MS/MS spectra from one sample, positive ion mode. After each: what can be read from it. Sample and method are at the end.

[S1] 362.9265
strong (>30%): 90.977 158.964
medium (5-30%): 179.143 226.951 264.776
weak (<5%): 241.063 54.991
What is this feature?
Reads as salt cluster ion (C5H5O10Na6+). It comes off at 618 s.

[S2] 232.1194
strong (>30%): 150.066 [C7H8N3O+ (C4H6N2 lost)] 83.061 [C4H7N2+] 232.120 [C11H14N5O+ (precursor)]
medium (5-30%): 148.087 [C8H10N3+ (C3H4N2O lost)] 120.974 214.222 169.955 212.851 224.860
Annotation?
Ion formula probably C11H14N5O+. The call may need more than this one scan. It comes off at 631 s.

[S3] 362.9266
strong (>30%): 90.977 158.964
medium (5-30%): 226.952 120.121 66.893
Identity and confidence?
Reads as inorganic or metal-containing ion. It comes off at 642 s.

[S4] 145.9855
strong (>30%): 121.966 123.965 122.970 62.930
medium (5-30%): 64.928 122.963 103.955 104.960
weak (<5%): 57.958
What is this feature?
Reads as inorganic or metal-containing ion. It comes off at 644 s.

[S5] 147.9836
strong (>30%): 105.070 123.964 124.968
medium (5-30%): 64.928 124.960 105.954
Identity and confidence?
Reads as inorganic or metal-containing ion. It comes off at 647 s.

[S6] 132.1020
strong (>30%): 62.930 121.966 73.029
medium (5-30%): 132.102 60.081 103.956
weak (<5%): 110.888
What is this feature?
Likely formula C6H14NO2 ([M]+, ion C6H14NO2+). Much of the strong signal is not assigned to this ion. It comes off at 652 s.

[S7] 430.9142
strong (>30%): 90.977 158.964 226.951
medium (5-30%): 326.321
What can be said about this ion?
Reads as salt cluster ion (C6H6O12Na7+). It comes off at 660 s.

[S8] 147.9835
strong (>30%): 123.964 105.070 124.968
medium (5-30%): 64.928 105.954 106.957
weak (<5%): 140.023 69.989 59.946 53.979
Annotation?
Reads as inorganic or metal-containing ion. It comes off at 669 s.

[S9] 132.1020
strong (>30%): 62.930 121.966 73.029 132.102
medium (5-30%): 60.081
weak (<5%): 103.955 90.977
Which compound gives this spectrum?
Likely formula C6H14NO2 ([M]+, ion C6H14NO2+). Much of the strong signal is not assigned to this ion. It comes off at 675 s.

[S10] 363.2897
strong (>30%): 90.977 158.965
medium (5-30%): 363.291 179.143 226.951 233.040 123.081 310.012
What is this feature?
The ion is C23H39O3+. This scan alone may not settle the call. Much of the strong signal is not assigned to this ion. It comes off at 677 s.

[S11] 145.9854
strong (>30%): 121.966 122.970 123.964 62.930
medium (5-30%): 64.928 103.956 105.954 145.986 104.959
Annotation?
Reads as inorganic or metal-containing ion. It comes off at 680 s.

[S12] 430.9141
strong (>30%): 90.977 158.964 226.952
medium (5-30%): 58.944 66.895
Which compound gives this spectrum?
Reads as salt cluster ion (C6H6O12Na7+). It comes off at 682 s.

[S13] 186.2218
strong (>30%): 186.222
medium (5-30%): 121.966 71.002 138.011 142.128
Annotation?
Ion formula probably C12H28N+. It comes off at 683 s.

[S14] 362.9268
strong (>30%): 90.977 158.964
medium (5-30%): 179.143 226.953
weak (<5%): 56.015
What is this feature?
Reads as inorganic or metal-containing ion. It comes off at 686 s.

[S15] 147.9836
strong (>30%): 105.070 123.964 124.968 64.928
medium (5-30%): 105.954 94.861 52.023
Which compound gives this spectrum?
Reads as inorganic or metal-containing ion. It comes off at 691 s.

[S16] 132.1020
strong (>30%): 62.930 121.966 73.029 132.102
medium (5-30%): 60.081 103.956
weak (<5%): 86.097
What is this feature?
Likely formula C6H14NO2 ([M]+, ion C6H14NO2+). Much of the strong signal is not assigned to this ion. It comes off at 697 s.

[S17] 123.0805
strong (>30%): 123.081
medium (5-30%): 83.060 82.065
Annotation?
Ion formula probably C8H11O+. This scan alone may not settle the call. It comes off at 703 s.

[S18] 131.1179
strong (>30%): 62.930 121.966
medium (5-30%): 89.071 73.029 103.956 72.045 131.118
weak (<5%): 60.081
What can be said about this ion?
Ion formula probably C6H15N2O+. Another ion of the same compound would help confirm this. Much of the strong signal is not assigned to this ion. It comes off at 705 s.

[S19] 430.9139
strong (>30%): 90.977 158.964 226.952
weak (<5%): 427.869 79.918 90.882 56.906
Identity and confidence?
Reads as salt cluster ion (C6H6O12Na7+). It comes off at 705 s.

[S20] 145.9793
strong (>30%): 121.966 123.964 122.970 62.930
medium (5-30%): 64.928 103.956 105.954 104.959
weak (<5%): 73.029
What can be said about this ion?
Reads as inorganic or metal-containing ion. It comes off at 708 s.

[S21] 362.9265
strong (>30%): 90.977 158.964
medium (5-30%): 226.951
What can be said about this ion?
Reads as salt cluster ion (C5H5O10Na6+). It comes off at 709 s.

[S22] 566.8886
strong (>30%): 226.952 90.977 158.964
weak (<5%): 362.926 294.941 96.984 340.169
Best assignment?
Reads as inorganic or metal-containing ion. It comes off at 710 s.

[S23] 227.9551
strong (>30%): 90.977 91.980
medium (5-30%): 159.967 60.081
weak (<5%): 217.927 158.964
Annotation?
Reads as inorganic or metal-containing ion. It comes off at 710 s.

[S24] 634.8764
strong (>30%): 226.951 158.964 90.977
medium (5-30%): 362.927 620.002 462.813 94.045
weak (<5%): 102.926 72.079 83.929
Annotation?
Reads as inorganic or metal-containing ion. It comes off at 711 s.

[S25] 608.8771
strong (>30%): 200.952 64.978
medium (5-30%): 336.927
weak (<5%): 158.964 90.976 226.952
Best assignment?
Reads as inorganic or metal-containing ion. It comes off at 712 s.

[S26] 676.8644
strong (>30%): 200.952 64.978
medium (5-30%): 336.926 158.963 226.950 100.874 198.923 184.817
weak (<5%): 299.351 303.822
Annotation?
Reads as inorganic or metal-containing ion. It comes off at 712 s.

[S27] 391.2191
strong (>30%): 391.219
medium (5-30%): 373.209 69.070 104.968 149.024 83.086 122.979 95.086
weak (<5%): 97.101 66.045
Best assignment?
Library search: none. No confident formula. Losses from the precursor: H2O to 373.209. Small ions: 97.101 C7H13+, 95.086 C7H11+, 83.086 C6H11+, 69.070 C5H9+. It comes off at 712 s.

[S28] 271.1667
strong (>30%): 271.167 [C14H19N6+ (precursor)] 124.087 [C6H10N3+]
medium (5-30%): 148.087 [C8H10N3+] 189.113 [C10H13N4+ (C4H6N2 lost)] 230.140 [C12H16N5+ (C2H3N lost)] 135.003
weak (<5%): 148.922 170.896
Identity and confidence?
Ion formula probably C14H19N6+. It comes off at 713 s.

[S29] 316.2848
strong (>30%): 316.285 [C18H38NO3+ (precursor)] 87.044 [C4H7O2+] 256.263 [C16H34NO+ (C2H4O2 lost)]
medium (5-30%): 88.076 [C4H10NO+] 102.091 [C5H12NO+]
weak (<5%): 280.239 127.129 76.953 50.896 74.039
What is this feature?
Likely formula C18H37NO3 ([M+H]+, ion C18H38NO3+). It comes off at 713 s.
Chance of each structure for C18H37NO3 [M+H]+: 2-[dodecyl(2-hydroxyethyl)amino]ethyl acetate, CCCCCCCCCCCCN(CCO)CCOC(C)=O: 0.57; other: 0.43

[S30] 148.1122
strong (>30%): 105.070 [C8H9+ (C2H5N lost)] 124.015
medium (5-30%): 125.019 123.964 124.968 148.112 [C10H14N+ (precursor)] 64.928 107.061 142.026 130.029
Annotation?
The ion is C10H14N+. This scan alone may not settle the call. It comes off at 715 s.

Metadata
Source given for the study: environmental samples
Acquired on: Q Exactive
Preparation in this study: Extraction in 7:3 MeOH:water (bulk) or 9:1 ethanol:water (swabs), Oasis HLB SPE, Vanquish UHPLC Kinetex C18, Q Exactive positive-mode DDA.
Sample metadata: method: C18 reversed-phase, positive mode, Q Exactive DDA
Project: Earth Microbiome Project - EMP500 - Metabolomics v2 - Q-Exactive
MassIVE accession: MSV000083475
